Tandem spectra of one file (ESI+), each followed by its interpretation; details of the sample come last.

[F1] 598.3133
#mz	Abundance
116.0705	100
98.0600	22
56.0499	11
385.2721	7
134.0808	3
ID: Candidate ion formulas, none certain: C30H49NO9P+ (score 0.53, explains 82%). Top candidate: [M+H]+ of C30H48NO9P. Assuming C30H49NO9P+: fragment formulas: 385.2721 C18H42O6P+, 116.0705 C5H10NO2+, 98.0600 C5H8NO+, 56.0499 C3H6N+. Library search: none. Observed at 365 s.

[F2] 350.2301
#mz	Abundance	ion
210.1100	100	C9H17NNaO3+
350.2301	27	C18H33NNaO4+ (precursor)
192.0993	26	C9H15NNaO2+
ID: Likely formula C18H33NO4 ([M+Na]+, ion C18H33NNaO4+). Observed at 422 s.

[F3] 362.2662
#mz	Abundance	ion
302.2454	100	C18H33NNaO+ loss of C2H4O2
86.0602	45	C4H8NO+
145.1010	17	C11H13+
119.0857	12	C9H11+
90.9768	9
131.0854	6	C10H11+
91.8667	6
159.1169	5	C12H15+
125.9550	5
205.1194	4	C11H18NaO2+
119.0443	4
52.0578	4
66.9439	3
ID: Best ion formula, uncertain: C20H37NNaO3+. This ion alone may not settle the call. Observed at 426 s.

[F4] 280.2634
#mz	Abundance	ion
280.2634	100	C18H34NO+ (precursor)
263.2369	83	C18H31O+ loss of NH3
95.0855	63	C7H11+
245.2264	56	C18H29+ loss of H2O + NH3
81.0700	53	C6H9+
109.1012	51	C8H13+
83.0857	43	C6H11+
69.0702	43	C5H9+
97.1012	37	C7H13+
123.1168	31	C9H15+
67.0546	28	C5H7+
135.1168	25	C10H15+
121.1012	25	C9H13+
149.1326	23	C11H17+
ID: Tentatively the lipid FA 18:2 amide (C18H33NO, [M+H]+). Observed at 450 s.

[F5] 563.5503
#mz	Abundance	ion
282.2790	100	C18H36NO+
247.2416	28	C18H31+
97.1013	26	C7H13+
265.2526	24	C18H33O+
69.0702	23	C5H9+
83.0856	19	C6H11+
95.0854	17	C7H11+
111.1168	16	C8H15+
135.1168	14	C10H15+
81.0700	14	C6H9+
149.1324	13	C11H17+
109.1014	11	C8H13+
114.0912	11	C6H12NO+
121.1011	11	C9H13+
ID: Ion formula C36H71N2O2+; adduct and structure open. This scan alone may not settle the call. Observed at 473 s.

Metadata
Source given for the study: environmental samples
Instrument: Q Exactive
Preparation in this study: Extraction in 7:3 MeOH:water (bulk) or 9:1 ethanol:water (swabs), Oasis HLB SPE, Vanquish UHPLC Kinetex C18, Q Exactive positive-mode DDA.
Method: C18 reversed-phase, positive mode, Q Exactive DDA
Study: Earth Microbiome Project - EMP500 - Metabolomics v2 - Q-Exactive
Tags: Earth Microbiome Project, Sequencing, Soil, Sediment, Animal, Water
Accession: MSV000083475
